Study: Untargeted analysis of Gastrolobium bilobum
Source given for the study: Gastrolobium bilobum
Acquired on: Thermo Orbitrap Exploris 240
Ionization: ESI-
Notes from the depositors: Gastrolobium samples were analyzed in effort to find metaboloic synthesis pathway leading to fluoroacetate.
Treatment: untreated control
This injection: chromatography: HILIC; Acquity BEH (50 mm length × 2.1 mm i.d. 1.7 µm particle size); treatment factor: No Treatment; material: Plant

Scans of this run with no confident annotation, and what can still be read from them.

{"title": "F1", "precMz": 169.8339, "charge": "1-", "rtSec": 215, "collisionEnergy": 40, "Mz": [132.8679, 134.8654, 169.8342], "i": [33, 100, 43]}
Likely inorganic or metal-containing ion. Estimated probability 0.80.

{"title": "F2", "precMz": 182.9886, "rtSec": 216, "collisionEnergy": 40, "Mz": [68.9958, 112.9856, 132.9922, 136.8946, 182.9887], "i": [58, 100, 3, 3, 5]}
Likely inorganic or metal-containing ion. Estimated probability 0.80.

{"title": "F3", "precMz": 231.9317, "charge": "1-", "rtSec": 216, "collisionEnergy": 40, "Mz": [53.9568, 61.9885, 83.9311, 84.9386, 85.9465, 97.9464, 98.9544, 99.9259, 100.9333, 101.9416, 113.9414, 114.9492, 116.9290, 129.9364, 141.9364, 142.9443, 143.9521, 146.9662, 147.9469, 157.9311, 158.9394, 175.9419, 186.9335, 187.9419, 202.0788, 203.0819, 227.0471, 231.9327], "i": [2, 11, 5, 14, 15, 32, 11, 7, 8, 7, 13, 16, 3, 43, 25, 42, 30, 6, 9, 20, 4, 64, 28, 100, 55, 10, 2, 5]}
Likely inorganic or metal-containing ion. Estimated probability 0.80.

{"title": "F4", "precMz": 112.9856, "rtSec": 217, "collisionEnergy": 40, "Mz": [40.0193, 44.9982, 68.9958, 112.9856], "i": [3, 30, 100, 32], "ann": ["", "", "CF3- (loss of CO2)", "C2F3O2- (precursor)"]}
[M-H]- of C2HF3O2, probably Trifluoroacetic acid, O=C(O)C(F)(F)F. Estimated probability 0.81.
Ranked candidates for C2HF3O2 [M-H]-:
  0.81 Trifluoroacetic acid, O=C(O)C(F)(F)F
  0.19 other

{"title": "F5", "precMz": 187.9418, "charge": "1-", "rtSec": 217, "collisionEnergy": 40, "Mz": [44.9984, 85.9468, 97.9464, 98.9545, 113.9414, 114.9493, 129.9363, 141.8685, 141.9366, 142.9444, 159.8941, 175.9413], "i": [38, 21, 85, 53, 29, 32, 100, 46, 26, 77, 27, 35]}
Likely inorganic or metal-containing ion. Estimated probability 0.80.

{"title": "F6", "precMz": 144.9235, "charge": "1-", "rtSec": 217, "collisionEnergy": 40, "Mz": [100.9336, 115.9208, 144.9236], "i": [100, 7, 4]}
Likely inorganic or metal-containing ion. Estimated probability 0.80.

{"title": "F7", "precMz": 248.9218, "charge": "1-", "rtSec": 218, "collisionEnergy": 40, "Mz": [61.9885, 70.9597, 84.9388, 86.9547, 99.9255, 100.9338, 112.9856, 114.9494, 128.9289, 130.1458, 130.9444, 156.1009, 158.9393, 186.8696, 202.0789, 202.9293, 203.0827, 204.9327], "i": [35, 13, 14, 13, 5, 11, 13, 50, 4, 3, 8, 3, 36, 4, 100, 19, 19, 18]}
Likely inorganic or metal-containing ion. Estimated probability 0.80.

{"title": "F8", "precMz": 162.9824, "rtSec": 218, "collisionEnergy": 40, "Mz": [116.9210, 118.9927, 162.9824], "i": [7, 100, 8], "ann": ["", "C2F5- (loss of CO2)", "C3F5O2- (precursor)"]}
[M-H]- of C3HF5O2, probably PFPrA, O=C(O)C(F)(F)C(F)(F)F. Estimated probability 0.81.
Ranked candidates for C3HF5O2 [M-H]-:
  0.81 PFPrA, O=C(O)C(F)(F)C(F)(F)F
  0.19 other

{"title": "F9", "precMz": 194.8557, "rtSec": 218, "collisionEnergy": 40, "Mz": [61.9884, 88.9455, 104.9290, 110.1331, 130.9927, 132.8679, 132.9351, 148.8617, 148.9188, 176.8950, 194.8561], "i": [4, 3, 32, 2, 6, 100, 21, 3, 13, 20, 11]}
Likely inorganic or metal-containing ion. Estimated probability 0.80. The spectrum may be mixed.

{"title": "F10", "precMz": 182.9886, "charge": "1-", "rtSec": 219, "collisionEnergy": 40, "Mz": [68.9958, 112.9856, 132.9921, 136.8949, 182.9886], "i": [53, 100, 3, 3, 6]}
Likely inorganic or metal-containing ion. Estimated probability 0.80.

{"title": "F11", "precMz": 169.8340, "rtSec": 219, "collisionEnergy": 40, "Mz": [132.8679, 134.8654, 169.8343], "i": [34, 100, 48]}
Likely inorganic or metal-containing ion. A better scan would help confirm this. Estimated probability 0.78.

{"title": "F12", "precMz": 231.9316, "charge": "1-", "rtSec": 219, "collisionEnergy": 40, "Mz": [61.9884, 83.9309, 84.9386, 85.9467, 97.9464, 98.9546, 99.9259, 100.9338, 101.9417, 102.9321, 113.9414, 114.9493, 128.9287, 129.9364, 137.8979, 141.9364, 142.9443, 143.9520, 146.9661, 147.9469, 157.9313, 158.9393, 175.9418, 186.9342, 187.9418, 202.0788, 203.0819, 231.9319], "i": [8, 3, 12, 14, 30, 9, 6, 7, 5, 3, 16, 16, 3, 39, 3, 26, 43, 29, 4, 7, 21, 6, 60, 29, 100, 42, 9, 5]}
Likely inorganic or metal-containing ion. Estimated probability 0.80.

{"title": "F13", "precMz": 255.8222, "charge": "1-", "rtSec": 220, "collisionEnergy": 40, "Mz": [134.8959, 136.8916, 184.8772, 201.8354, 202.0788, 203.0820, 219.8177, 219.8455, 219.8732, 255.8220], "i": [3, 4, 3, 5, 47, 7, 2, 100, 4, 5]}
Likely inorganic or metal-containing ion. Estimated probability 0.80.

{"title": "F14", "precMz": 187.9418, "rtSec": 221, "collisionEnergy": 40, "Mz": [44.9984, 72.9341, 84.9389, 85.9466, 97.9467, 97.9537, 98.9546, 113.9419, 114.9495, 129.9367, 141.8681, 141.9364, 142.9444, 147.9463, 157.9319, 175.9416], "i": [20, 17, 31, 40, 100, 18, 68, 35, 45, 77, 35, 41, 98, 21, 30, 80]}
Likely inorganic or metal-containing ion. Estimated probability 0.80.

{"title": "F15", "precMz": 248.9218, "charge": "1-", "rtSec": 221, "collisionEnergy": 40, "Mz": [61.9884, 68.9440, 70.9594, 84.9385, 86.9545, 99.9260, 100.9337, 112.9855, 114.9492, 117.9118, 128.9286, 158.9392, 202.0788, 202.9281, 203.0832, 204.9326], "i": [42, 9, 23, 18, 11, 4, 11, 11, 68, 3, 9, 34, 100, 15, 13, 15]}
Likely inorganic or metal-containing ion. Estimated probability 0.80.

{"title": "F16", "precMz": 162.9824, "rtSec": 221, "collisionEnergy": 40, "Mz": [61.9884, 116.9209, 118.9244, 118.9927, 162.9828], "i": [3, 12, 2, 100, 5], "ann": ["", "", "", "C2F5- (loss of CO2)", "C3F5O2- (precursor)"]}
[M-H]- of C3HF5O2; probably PFPrA, O=C(O)C(F)(F)C(F)(F)F or a near isomer. Estimated probability 0.84.
Ranked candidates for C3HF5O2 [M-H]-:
  0.42 PFPrA, O=C(O)C(F)(F)C(F)(F)F
  0.58 other

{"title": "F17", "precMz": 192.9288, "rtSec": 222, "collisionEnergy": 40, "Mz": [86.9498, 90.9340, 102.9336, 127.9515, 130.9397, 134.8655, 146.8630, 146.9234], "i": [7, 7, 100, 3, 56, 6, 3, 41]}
Likely inorganic or metal-containing ion. Estimated probability 0.80.

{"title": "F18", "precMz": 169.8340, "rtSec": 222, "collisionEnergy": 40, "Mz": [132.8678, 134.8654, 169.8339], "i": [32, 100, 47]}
Likely inorganic or metal-containing ion. A better scan would help confirm this. Estimated probability 0.76.

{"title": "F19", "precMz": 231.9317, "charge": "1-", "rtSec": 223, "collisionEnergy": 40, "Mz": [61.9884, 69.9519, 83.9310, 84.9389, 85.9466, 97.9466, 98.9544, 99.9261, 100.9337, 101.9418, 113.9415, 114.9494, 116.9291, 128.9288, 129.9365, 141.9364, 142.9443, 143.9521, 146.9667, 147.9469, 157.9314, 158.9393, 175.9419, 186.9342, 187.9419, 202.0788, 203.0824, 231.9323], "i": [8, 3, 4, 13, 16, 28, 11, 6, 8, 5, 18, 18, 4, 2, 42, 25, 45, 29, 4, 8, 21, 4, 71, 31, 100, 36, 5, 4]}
Likely inorganic or metal-containing ion. Estimated probability 0.80.
